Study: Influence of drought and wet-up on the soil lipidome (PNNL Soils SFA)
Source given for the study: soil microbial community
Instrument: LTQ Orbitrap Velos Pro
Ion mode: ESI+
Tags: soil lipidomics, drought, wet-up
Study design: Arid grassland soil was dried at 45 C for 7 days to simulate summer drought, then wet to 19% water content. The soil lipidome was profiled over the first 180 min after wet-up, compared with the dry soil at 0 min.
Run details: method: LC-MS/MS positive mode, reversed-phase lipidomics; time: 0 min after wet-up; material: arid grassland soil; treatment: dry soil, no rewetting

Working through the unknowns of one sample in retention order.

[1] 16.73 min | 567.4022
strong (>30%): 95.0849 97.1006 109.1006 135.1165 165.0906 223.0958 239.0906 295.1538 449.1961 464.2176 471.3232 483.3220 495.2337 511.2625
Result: C36H55O5+; most likely C36H54O5 as [M+H]+. No structure assigned.

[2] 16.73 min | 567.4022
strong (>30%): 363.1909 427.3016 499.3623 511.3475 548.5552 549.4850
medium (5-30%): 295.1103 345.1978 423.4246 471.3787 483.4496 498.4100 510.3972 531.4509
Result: Ion formula C36H55O5+; adduct and structure open. A better scan would help confirm this. Some main peaks are unassigned, so the spectrum may be mixed.

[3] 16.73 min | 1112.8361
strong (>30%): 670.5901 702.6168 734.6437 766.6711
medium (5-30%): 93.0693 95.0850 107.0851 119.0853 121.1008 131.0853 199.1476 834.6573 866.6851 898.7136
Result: Low-mass fragments fit 121.1008 C9H13+, 119.0853 C9H11+, 107.0851 C8H11+, 95.0850 C7H11+, 93.0693 C7H9+.

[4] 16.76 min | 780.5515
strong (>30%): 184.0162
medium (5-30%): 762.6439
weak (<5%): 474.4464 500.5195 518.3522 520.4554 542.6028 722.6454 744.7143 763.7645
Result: A weak lead: PC 36:5, C44H78NO8P, [M+H]+. A better scan would help confirm this.

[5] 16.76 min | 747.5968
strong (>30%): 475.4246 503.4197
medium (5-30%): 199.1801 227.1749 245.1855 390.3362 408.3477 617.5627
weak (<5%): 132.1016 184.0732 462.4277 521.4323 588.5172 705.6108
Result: Tentative formulas, best first: C41H84N2O7P+ (score 0.38, explains 96%).

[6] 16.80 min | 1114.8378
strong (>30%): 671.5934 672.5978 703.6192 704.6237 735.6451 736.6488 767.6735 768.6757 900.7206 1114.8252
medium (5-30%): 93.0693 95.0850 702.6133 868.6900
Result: Low-mass fragments fit 95.0850 C7H11+, 93.0693 C7H9+.

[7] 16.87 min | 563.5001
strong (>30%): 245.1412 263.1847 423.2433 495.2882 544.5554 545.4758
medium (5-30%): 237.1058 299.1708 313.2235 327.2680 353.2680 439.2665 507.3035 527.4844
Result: Ion formula C36H67O4+; adduct and structure open. A better scan would help confirm this. Some main peaks are unassigned, so the spectrum may be mixed.

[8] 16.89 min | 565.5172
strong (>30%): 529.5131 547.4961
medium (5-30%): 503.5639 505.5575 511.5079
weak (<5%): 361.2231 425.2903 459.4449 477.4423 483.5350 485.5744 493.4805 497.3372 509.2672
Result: Best ion formula, uncertain: C36H69O4+. Some main peaks are unassigned, so the spectrum may be mixed.

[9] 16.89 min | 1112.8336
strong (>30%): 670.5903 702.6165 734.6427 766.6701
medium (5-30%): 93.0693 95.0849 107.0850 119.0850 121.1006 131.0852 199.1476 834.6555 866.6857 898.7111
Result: Low-mass fragments fit 121.1006 C9H13+, 119.0850 C9H11+, 107.0850 C8H11+, 95.0849 C7H11+, 93.0693 C7H9+.

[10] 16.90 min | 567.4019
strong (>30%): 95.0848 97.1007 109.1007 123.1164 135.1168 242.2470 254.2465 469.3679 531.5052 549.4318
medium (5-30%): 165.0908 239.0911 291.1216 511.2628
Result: [M+H]+ of C36H54O5; a weak lead is Furoadhyperforin B, CCC(C)C(=O)C12C(=O)C3=C(OC(C(C)(C)O)C3)C(CC=C(C)C)(CC(CC=C(C)C)C1(C)CCC=C(C)C)C2=O or something close to it. Likely class: Prenol lipids. A better scan would help confirm this.

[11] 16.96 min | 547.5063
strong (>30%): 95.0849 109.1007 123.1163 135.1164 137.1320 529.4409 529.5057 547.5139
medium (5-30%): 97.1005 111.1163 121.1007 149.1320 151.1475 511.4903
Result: Low-mass fragments fit 137.1320 C10H17+, 135.1164 C10H15+, 123.1163 C9H15+, 109.1007 C8H13+, 95.0849 C7H11+.

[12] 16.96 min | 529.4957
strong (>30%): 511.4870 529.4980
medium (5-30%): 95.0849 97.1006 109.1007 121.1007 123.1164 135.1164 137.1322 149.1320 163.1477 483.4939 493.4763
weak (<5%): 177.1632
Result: Mass differences fit H2O to 511.4870, 2 H2O to 493.4763. Best ion formula, uncertain: C36H65O2+.

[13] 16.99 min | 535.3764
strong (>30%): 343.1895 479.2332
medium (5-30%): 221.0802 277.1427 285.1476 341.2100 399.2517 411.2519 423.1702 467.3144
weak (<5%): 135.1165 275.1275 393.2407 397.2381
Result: Best ion formula, uncertain: C35H51O4+. Likely class: Prenol lipids.

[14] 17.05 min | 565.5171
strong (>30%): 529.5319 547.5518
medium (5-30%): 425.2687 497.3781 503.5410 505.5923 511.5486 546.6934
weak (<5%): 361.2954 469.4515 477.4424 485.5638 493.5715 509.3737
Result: Ion formula C36H69O4+; adduct and structure open. A better scan would help confirm this. Some main peaks are unassigned, so the spectrum may be mixed.

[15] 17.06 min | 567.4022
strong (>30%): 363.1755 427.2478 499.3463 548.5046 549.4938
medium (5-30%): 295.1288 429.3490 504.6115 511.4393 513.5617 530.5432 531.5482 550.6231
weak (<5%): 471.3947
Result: Best ion formula, uncertain: C36H55O5+. Some main peaks are unassigned, so the spectrum may be mixed.

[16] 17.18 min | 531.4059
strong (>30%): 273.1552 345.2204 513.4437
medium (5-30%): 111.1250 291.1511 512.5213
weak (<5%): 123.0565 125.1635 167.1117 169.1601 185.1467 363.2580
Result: Best ion formula, uncertain: C30H59O5S+. A better scan would help confirm this. Some main peaks are unassigned, so the spectrum may be mixed.

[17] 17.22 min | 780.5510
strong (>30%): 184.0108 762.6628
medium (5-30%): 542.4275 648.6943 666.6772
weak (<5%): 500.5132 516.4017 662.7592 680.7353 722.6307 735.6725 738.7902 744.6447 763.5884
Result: Best ion formula, uncertain: C44H79NO8P+. A better scan would help confirm this. Some main peaks are unassigned, so the spectrum may be mixed.

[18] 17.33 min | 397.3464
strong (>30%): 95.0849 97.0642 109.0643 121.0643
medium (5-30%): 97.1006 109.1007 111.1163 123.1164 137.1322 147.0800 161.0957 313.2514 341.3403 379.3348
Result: Ion formula C28H45O+; adduct and structure open. A better scan would help confirm this.
Chance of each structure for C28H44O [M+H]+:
  CCC(CCC(C)C1CCC2C1CCC1C2CCC2=CC(=O)C=CC21C)C(C)C (0.07)
  CC(C)C(C)CCC(C)C1CCC2C3CCC4=CC(=O)C=CC4(C)C3CCC12C (in silico) (0.07)
  not listed (0.86)

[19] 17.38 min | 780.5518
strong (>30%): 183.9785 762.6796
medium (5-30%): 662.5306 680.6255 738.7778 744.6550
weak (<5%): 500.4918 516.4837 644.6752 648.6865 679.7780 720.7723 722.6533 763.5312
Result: Best ion formula, uncertain: C44H79NO8P+. A better scan would help confirm this.

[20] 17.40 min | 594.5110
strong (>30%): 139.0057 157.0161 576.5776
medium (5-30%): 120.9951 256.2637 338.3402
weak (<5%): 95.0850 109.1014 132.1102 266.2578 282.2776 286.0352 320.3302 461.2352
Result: Reads as inorganic or metal-containing ion. A better scan would help confirm this.

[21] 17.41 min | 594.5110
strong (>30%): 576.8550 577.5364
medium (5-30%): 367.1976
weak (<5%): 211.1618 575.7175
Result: Reads as inorganic or metal-containing ion. A better scan would help confirm this.

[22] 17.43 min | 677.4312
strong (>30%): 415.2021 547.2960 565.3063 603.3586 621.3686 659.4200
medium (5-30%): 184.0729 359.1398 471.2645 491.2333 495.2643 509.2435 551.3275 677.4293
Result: Mass differences fit H2O to 659.4200, C4H8 to 621.3686. Best ion formula, uncertain: C42H62O5P+.

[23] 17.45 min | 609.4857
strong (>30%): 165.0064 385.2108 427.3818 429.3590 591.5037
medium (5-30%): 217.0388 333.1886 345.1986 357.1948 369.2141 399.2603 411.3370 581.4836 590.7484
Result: Best ion formula, uncertain: C40H65O4+. A better scan would help confirm this. Some main peaks are unassigned, so the spectrum may be mixed.

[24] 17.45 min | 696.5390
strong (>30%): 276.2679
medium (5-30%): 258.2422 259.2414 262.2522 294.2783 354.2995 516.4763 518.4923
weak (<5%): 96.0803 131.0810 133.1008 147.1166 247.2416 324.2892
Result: Mass differences fit C6H12O6 to 516.4763. A weak lead: HexCer 34:3;O2, C40H73NO8, [M+H]+.

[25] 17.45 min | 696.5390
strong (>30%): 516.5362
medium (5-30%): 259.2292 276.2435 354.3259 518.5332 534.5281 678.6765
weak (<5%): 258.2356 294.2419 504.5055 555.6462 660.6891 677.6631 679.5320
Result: Reads as inorganic or metal-containing ion.

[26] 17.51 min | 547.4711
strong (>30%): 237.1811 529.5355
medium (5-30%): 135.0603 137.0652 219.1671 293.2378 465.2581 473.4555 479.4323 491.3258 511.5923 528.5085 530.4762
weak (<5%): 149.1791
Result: Ion formula C35H63O4+; adduct and structure open. A better scan would help confirm this. Some main peaks are unassigned, so the spectrum may be mixed.

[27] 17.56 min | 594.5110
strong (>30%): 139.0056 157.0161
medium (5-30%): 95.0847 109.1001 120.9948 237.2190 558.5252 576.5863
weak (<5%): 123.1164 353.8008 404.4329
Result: Reads as inorganic or metal-containing ion. A better scan would help confirm this.

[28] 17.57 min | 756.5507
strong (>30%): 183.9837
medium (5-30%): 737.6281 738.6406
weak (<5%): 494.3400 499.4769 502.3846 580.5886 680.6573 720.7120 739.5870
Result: Ion formula C42H79NO8P+; adduct and structure open. A better scan would help confirm this. Some main peaks are unassigned, so the spectrum may be mixed.

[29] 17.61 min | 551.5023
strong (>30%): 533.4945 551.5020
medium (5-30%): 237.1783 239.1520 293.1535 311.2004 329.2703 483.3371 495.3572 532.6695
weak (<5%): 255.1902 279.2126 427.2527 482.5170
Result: Ion formula C35H67O4+; adduct and structure open. A better scan would help confirm this.
